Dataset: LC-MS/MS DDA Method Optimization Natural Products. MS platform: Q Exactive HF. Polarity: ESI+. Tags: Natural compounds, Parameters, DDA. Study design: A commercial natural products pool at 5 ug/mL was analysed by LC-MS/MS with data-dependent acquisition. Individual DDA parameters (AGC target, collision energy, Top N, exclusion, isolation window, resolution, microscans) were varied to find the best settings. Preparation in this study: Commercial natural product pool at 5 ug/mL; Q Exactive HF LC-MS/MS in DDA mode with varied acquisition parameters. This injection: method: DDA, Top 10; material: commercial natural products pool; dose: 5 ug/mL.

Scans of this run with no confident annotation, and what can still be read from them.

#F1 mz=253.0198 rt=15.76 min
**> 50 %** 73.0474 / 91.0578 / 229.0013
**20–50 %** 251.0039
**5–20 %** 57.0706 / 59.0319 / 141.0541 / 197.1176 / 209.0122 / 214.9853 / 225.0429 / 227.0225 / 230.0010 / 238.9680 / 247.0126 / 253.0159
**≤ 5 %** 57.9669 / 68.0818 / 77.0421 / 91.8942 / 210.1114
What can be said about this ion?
Likely iron adduct ion: FeC7H17O4S+. Estimated probability 0.92.

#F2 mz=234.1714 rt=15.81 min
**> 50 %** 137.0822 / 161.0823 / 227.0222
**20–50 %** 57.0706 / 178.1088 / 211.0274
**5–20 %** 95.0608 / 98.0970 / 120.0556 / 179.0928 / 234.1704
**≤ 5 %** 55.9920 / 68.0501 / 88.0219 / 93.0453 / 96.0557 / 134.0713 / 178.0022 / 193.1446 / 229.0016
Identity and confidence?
C12H20N5+; most likely C12H19N5 as [M+H]+. No structure assigned. Estimated probability 0.75.
Fragment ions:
- 234.1704 = C12H20N5+ (precursor)
- 193.1446 = C10H17N4+ (loss of C2H3N)
- 178.1088 = C8H12N5+ (loss of C4H8)
- 161.0823 = C8H9N4+ (loss of C4H11N)
- 137.0822 = C6H9N4+ (loss of C6H11N)
- 120.0556 = C6H6N3+
- 98.0970 = C6H12N+
- 95.0608 = C5H7N2+
- 68.0501 = C4H6N+
- 57.0706 = C4H9+

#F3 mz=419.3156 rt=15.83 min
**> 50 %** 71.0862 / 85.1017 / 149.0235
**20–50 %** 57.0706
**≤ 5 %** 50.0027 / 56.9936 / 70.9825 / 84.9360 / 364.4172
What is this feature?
C26H43O4+; most likely C26H42O4 as [M+H]+. No structure assigned. Likely class: Benzene and substituted derivatives. Estimated probability 0.98.
Fragment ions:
- 149.0235 = C8H5O3+
- 85.1017 = C6H13+
- 71.0862 = C5H11+
- 57.0706 = C4H9+
Candidates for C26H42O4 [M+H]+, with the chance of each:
- Diisononyl phthalate, CC(C)CCCCCCOC(=O)c1ccccc1C(=O)OCCCCCCC(C)C, p=0.30
- Bis(3,5,5-trimethylhexyl) phthalate, CC(CCOC(=O)c1ccccc1C(=O)OCCC(C)CC(C)(C)C)CC(C)(C)C, p=0.05
- bis(2,4-dimethylheptyl) benzene-1,2-dicarboxylate, CCCC(C)CC(C)COC(=O)c1ccccc1C(=O)OCC(C)CC(C)CCC, p=0.03
- something else, p=0.62

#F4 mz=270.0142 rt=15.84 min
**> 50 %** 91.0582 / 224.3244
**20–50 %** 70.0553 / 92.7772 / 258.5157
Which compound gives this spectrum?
Likely siloxane background ion. This scan alone may not settle the call. Estimated probability 0.93.

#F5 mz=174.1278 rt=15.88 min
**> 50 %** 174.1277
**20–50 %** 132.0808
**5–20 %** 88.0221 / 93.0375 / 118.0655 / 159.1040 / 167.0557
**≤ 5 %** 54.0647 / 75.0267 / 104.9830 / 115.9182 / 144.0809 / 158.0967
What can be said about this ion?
Tentatively 2,2,4-Trimethyl-1,2-dihydroquinoline, CC1=CC(C)(C)Nc2ccccc21 (C12H15N, [M+H]+). Estimated probability 0.53.
Fragment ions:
- 174.1277 = C12H16N+ (precursor)
- 159.1040 = C11H13N+•
- 158.0967 = C11H12N+ (loss of CH4)
- 144.0809 = C10H10N+ (loss of C2H6)
- 132.0808 = C9H10N+ (loss of C3H6)
- 118.0655 = C8H8N+ (loss of C4H8)
Candidates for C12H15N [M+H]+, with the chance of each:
- 2,2,4-Trimethyl-1,2-dihydroquinoline, CC1=CC(C)(C)Nc2ccccc21, p=0.53
- something else, p=0.47

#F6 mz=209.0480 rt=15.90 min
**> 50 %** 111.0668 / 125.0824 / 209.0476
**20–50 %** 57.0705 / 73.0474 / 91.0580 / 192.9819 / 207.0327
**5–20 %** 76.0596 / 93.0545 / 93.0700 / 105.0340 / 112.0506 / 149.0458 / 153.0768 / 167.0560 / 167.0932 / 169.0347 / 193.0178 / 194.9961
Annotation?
Likely metal adduct ion. This scan alone may not settle the call. Estimated probability 0.95.

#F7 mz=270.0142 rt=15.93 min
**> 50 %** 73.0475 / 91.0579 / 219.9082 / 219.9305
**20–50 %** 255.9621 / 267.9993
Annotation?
Likely metal adduct ion. Estimated probability 0.94.

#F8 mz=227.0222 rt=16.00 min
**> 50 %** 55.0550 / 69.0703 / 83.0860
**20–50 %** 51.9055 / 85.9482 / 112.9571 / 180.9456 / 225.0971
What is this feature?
Likely siloxane background ion. This scan alone may not settle the call. Estimated probability 0.93.
